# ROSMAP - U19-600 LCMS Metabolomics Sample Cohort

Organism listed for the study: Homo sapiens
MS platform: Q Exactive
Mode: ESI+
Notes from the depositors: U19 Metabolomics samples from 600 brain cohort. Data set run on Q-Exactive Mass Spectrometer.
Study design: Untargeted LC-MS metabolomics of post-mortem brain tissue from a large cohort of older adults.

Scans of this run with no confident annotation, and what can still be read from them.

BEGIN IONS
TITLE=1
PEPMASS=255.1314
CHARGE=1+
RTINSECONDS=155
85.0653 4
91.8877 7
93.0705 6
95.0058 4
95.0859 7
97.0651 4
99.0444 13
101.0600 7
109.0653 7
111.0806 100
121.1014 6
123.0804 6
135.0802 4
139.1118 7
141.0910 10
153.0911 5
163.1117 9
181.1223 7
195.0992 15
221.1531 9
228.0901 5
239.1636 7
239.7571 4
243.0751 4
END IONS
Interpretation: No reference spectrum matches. Formula: undetermined. By mass alone: 141.0910 C8H13O2+, 111.0806 C7H11O+, 101.0600 C5H9O2+, 99.0444 C5H7O2+, 95.0859 C7H11+.

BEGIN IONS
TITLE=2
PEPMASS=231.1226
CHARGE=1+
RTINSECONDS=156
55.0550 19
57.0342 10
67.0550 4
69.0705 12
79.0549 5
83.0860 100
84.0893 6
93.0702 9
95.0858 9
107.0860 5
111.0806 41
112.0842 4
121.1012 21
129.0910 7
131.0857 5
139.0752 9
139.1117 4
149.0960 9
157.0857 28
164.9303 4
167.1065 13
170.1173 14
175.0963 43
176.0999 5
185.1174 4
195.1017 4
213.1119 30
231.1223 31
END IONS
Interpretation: Ion C11H19O5+, likely [M+H]+ of C11H18O5; structure open. Confidence 0.88.
Assigned peaks: 55.0550: C4H7+; 57.0342: C3H5O+; 67.0550: C5H7+; 69.0705: C5H9+; 79.0549: C6H7+; 83.0860: C6H11+; 93.0702: C7H9+; 95.0858: C7H11+; 107.0860: C8H11+; 111.0806: C7H11O+; 121.1012: C9H13+; 129.0910: C7H13O2+; 131.0857: C10H11+; 139.0752: C8H11O2+ (loss of C3H8O3); 139.1117: C9H15O+ (loss of C2H4O4); 149.0960: C10H13O+ (loss of CH6O4); 157.0857: C8H13O3+ (loss of C3H6O2); 167.1065: C10H15O2+ (loss of CH2O2 + H2O); 175.0963: C8H15O4+ (loss of C3H4O); 213.1119: C11H17O4+ (loss of H2O); 231.1223: C11H19O5+ precursor
Possible structures for C11H18O5 [M+H]+ (probability): 8-(oxiran-2-ylmethoxy)-8-oxooctanoic acid, O=C(O)CCCCCCC(=O)OCC1CO1 0.28; not listed 0.72

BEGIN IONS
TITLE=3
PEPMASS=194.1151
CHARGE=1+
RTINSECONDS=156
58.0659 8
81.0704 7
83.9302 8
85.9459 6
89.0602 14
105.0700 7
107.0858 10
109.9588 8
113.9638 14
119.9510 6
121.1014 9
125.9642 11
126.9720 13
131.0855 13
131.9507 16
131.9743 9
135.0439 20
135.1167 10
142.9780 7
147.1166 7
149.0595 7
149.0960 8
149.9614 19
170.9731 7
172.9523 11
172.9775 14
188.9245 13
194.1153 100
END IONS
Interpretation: Likely inorganic or metal-containing ion. This scan alone may not settle the call. Confidence 0.78.
